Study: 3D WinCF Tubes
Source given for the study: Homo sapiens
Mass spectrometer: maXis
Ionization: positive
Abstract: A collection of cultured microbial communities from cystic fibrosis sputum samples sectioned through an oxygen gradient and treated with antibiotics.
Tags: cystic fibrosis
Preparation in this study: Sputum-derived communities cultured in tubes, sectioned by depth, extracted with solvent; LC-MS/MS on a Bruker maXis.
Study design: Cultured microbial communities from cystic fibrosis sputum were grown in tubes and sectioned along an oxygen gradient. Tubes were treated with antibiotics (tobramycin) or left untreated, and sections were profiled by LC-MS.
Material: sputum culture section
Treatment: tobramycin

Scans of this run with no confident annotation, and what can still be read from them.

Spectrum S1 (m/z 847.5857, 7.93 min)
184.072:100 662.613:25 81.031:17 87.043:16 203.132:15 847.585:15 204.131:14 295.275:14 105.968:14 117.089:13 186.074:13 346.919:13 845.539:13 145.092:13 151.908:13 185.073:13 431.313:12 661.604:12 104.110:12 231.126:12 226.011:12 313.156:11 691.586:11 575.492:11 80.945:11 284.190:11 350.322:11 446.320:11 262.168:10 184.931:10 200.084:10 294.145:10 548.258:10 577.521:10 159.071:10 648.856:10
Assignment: Ion formula probably C44H84N2O11P+. This ion alone may not settle the call. Estimated probability 0.58.
Annotated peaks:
- 87.043 = C4H7O2+
- 105.968 = CHNO3P+
- 294.145 = C12H25NO5P+
- 295.275 = C18H35N2O+
- 548.258 = C25H43NO10P+
- 847.585 = C44H84N2O11P+ precursor

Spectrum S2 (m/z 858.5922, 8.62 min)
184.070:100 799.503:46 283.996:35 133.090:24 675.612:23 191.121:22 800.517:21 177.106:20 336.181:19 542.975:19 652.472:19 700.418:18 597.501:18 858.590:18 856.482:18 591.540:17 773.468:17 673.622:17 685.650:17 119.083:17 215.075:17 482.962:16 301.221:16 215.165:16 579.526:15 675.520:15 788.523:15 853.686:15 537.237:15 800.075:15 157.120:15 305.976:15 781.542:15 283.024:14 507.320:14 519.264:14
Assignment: Ion formula probably C46H85NO11P+. This scan alone may not settle the call.

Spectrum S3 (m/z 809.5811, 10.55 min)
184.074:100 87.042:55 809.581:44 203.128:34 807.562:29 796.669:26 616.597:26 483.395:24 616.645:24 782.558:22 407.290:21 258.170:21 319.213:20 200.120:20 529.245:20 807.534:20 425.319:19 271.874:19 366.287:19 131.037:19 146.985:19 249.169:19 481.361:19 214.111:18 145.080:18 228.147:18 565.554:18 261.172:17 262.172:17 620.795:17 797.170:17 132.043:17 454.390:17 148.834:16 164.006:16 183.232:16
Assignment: Ion formula probably C45H82N2O8P+.
Annotated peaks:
- 87.042 = C4H7O2+
- 132.043 = C8H6NO+
- 146.985 = C4H4O4P+
- 203.128 = C10H19O4+
- 249.169 = C12H25O5+
- 258.170 = C13H24NO4+
- 809.581 = C45H82N2O8P+ precursor

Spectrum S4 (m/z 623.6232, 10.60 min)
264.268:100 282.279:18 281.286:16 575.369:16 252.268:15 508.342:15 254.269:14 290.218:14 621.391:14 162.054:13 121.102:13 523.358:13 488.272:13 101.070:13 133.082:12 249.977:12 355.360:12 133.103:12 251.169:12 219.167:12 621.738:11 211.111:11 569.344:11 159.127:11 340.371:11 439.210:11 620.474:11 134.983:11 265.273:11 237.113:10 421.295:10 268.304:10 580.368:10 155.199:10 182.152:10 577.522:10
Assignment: Small ions: 101.070 C4H9N2O+.

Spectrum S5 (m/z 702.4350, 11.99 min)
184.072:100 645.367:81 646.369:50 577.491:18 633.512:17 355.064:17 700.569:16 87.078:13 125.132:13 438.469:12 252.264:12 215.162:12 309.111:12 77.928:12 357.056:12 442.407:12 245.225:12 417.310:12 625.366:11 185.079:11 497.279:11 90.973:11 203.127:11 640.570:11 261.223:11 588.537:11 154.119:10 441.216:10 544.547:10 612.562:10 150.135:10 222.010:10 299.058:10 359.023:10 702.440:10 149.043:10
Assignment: Tentatively the lipid PS 30:3 (C36H64NO10P, [M+H]+). Estimated probability 0.58.
Annotated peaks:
- 125.132 = C9H17+
- 149.043 = C5H9O5+
- 185.079 = C9H13O4+
- 203.127 = C10H19O4+
- 215.162 = C12H23O3+
- 245.225 = C18H29+
- 417.310 = C23H46O4P+
- 438.469 = C29H60NO+
- 646.369 = C32H57NO10P+ loss of C4H8
- 702.440 = C36H65NO10P+ precursor
